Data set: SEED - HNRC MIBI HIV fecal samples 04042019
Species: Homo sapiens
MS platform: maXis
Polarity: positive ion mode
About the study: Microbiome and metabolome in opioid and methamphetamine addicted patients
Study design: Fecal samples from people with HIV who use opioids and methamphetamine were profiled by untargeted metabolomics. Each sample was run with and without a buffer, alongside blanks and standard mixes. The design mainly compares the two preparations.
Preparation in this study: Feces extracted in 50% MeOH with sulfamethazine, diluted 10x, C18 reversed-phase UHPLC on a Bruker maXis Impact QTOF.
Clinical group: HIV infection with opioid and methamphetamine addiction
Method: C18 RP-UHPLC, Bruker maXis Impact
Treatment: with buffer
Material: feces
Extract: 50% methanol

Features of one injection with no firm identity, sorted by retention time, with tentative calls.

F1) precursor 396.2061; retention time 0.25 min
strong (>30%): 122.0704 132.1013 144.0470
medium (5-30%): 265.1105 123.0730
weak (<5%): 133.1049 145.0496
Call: Fragments with one fitting formula: 132.1013 C6H14NO2+, 122.0704 C6H8N3+. Tentative formulas, best first: C18H30N5O3S+ (80% of fragment height).

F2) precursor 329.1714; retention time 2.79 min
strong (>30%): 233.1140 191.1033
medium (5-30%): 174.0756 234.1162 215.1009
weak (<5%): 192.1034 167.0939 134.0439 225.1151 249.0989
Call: Best ion formula, uncertain: C16H21N6O2+. Estimated probability 0.61.
Assigned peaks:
m/z 233.1140 C10H13N6O+ (loss of C6H8O)
m/z 191.1033 C8H11N6+
m/z 174.0756 C8H8N5+
Ranked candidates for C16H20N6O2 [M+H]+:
CC(=O)Nc1nc(N2CCC2)c2ncn(C3C=CC(CO)C3)c2n1 (in silico): 0.12
something else: 0.88

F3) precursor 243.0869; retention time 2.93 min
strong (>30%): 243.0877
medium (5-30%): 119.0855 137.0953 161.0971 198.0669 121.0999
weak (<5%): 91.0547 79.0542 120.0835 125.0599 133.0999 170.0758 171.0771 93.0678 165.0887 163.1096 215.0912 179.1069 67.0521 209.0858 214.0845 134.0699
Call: Best ion formula, uncertain: C12H11N4O2+. This scan alone may not settle the call.

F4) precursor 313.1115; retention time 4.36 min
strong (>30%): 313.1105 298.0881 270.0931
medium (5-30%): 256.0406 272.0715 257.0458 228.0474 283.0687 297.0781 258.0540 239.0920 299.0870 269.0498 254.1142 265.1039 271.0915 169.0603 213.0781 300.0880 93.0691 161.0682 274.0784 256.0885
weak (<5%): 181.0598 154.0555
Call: Fragments with one fitting formula: 169.0603 C7H9N2O3+, 93.0691 C7H9+.

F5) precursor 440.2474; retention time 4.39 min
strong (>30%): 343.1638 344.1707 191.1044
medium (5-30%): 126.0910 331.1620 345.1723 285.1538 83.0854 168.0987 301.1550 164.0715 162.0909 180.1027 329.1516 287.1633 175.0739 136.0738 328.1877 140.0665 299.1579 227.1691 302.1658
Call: Fragments with one fitting formula: 126.0910 C7H12NO+, 83.0854 C6H11+.

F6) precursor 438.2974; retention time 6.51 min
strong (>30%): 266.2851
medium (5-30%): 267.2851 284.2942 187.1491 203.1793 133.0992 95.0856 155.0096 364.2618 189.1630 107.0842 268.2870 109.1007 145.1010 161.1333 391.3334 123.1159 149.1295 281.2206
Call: Fragments with one fitting formula: 123.1159 C9H15+, 109.1007 C8H13+, 95.0856 C7H11+.

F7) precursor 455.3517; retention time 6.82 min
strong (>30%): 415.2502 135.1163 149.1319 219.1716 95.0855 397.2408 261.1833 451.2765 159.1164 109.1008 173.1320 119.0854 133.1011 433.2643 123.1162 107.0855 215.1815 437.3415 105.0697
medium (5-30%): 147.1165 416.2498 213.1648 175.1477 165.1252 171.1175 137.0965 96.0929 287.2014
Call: Ion formula C30H47O3+; adduct and structure open. Class: Prenol lipids. Estimated probability 0.99.
Assigned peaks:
m/z 261.1833 C17H25O2+
m/z 175.1477 C13H19+
m/z 173.1320 C13H17+
m/z 159.1164 C12H15+
m/z 149.1319 C11H17+
m/z 147.1165 C11H15+
m/z 135.1163 C10H15+
m/z 133.1011 C10H13+
m/z 123.1162 C9H15+
m/z 119.0854 C9H11+
m/z 109.1008 C8H13+
m/z 107.0855 C8H11+
m/z 105.0697 C8H9+
m/z 95.0855 C7H11+

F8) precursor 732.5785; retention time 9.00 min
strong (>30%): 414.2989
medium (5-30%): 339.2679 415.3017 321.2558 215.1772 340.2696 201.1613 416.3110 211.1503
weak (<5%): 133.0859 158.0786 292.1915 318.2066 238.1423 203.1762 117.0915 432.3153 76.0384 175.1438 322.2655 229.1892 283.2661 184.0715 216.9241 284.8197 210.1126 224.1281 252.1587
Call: Ion C44H78NO7+, likely [M+H]+ of C44H77NO7; structure open. Estimated probability 0.85.
Assigned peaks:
m/z 414.2989 C26H40NO3+
m/z 321.2558 C24H33+
Ranked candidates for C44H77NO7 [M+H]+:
CCCCCCC(O)CCCCCCCCCCC(=O)OC1CCC2(C)C(CCC3C2CC(O)C2(C)C(C(C)CCC(=O)NCC(=O)O)CCC32)C1 (in silico): 0.16
something else: 0.84
